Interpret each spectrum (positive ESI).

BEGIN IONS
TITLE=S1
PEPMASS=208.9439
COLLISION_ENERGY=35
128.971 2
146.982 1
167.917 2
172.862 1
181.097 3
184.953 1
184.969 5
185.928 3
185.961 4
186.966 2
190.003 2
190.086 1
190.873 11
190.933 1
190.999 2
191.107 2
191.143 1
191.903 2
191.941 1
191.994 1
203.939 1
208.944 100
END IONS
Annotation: Likely inorganic or metal-containing ion.

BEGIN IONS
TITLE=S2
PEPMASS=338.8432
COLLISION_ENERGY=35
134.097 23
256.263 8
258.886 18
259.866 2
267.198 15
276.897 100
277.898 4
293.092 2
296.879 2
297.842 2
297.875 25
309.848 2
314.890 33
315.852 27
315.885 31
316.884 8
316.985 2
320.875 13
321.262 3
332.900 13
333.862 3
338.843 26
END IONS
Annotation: Likely inorganic or metal-containing ion.

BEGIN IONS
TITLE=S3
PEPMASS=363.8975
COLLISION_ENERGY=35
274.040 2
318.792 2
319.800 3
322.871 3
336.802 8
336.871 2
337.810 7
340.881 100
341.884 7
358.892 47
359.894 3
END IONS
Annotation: Likely inorganic or metal-containing ion.

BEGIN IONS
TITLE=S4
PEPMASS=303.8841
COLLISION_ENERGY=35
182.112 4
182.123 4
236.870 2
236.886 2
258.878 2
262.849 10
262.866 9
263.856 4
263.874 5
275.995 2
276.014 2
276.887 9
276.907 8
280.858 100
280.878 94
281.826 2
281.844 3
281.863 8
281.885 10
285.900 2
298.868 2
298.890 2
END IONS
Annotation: Likely inorganic or metal-containing ion.

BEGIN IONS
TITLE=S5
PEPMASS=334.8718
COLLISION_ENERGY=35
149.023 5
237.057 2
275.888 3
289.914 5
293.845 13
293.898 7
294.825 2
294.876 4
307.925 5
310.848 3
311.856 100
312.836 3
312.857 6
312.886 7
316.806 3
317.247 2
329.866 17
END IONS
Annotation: Likely inorganic or metal-containing ion.

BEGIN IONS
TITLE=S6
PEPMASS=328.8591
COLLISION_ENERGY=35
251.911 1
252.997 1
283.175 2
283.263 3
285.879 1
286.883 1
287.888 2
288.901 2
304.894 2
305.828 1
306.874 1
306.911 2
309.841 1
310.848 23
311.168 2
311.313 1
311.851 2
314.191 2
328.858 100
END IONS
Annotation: Likely inorganic or metal-containing ion.

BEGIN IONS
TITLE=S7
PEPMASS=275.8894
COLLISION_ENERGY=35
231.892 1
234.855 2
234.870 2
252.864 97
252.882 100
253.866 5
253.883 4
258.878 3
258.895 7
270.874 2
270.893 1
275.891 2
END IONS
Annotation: Likely inorganic or metal-containing ion.

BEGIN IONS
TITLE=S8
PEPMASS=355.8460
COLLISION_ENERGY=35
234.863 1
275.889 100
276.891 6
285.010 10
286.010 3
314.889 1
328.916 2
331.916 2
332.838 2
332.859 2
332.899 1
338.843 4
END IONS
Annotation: Likely inorganic or metal-containing ion.

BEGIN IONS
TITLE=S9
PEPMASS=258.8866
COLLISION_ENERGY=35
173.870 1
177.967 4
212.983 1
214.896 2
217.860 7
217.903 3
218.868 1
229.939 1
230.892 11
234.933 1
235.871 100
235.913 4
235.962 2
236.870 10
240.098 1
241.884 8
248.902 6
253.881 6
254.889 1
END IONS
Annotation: Likely inorganic or metal-containing ion.

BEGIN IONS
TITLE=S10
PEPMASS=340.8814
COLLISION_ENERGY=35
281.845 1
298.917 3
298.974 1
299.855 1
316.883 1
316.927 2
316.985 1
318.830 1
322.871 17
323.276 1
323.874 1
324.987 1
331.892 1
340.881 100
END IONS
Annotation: Likely inorganic or metal-containing ion.
